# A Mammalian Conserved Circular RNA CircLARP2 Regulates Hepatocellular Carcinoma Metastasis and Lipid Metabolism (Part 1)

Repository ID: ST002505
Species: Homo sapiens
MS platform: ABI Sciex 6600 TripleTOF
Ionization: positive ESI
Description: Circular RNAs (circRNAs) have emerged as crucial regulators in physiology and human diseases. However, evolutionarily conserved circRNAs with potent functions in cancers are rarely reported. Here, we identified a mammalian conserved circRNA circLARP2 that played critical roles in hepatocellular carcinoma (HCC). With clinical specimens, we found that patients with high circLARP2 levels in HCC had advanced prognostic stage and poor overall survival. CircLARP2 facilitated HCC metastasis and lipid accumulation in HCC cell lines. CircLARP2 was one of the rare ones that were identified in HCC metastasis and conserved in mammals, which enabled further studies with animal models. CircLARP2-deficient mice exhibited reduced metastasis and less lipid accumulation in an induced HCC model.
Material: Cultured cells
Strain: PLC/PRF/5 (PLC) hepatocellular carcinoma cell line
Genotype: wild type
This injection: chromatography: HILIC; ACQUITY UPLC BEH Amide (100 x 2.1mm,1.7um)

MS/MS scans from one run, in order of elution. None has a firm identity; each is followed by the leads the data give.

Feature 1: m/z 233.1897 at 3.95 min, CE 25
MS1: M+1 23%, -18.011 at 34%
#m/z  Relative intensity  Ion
81.0701  860  C6H9+
95.0857  967  C7H11+
96.9221  1581
100.0759  1146
121.1010  1888  C9H13+
131.0850  788  C10H11+
133.1014  971  C10H13+
135.1165  1555  C10H15+ (loss of C6H10O)
147.1160  808  C11H15+ (loss of C5H10O)
164.9180  3669
173.1323  801  C13H17+ (loss of C3H8O)
215.1430  789
215.1792  2641  C16H23+ (loss of H2O)
233.1897  9999  C16H25O+ (precursor)
ID: Composition C16H25O+; not identified further.

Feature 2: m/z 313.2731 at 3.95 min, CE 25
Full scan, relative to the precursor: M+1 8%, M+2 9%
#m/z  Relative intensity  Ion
81.0703  712  C6H9+
83.0860  711  C6H11+
85.1016  758  C6H13+
90.9771  691
95.0857  1124  C7H11+
97.1014  430  C7H13+
109.1011  807  C8H13+
123.1166  457  C9H15+
239.2352  428
248.9001  734
257.2480  562  C16H33O2+ (loss of C3H4O)
266.9108  451
271.2258  1237
313.2726  9999  C19H37O3+ (precursor)
ID: Composition C19H37O3+; not identified further.

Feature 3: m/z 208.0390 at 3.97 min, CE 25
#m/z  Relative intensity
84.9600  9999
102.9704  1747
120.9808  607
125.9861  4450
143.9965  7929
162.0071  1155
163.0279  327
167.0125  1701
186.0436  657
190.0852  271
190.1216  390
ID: Likely calcium adduct ion: CaC7H10N3O2+.

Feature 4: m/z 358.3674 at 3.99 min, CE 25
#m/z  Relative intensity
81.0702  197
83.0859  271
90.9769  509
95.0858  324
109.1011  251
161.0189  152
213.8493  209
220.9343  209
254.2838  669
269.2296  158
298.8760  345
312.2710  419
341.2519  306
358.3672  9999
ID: Ion formula probably C22H48NO2+. This spectrum alone may not be enough to confirm it. The spectrum may be mixed.

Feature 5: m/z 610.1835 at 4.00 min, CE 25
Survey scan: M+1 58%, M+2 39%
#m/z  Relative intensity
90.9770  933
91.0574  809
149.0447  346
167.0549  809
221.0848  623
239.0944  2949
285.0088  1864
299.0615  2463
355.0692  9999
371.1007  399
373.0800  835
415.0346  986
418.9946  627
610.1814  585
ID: Reads as siloxane background ion.

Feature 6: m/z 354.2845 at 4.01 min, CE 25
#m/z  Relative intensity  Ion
80.9483  466
87.0445  622  C4H7O2+
90.9769  1631
91.0576  375
103.0755  9999  C5H11O2+
119.0703  472  C5H11O3+
163.1331  444  C8H19O3+
175.1327  575  C9H19O3+
214.9445  346
285.0095  509
308.9017  259
325.8730  362
337.3112  396
354.2863  327  C17H40NO6+ (precursor)
ID: Ion formula probably C17H40NO6+.
Chance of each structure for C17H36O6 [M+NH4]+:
CCCCOCCOCCOCOCCOCCOCCCC: 0.33
not listed: 0.67

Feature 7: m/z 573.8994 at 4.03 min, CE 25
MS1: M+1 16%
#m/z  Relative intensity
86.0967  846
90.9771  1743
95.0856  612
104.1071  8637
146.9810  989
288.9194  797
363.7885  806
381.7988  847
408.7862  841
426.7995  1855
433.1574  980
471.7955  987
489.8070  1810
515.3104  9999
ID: Reads as inorganic or metal-containing ion. A better scan would help confirm this.

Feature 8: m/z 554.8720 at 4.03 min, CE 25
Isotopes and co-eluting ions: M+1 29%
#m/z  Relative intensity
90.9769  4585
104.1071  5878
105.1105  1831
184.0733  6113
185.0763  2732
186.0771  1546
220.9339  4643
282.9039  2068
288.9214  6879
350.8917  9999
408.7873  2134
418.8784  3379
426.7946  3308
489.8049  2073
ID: Reads as inorganic or metal-containing ion.
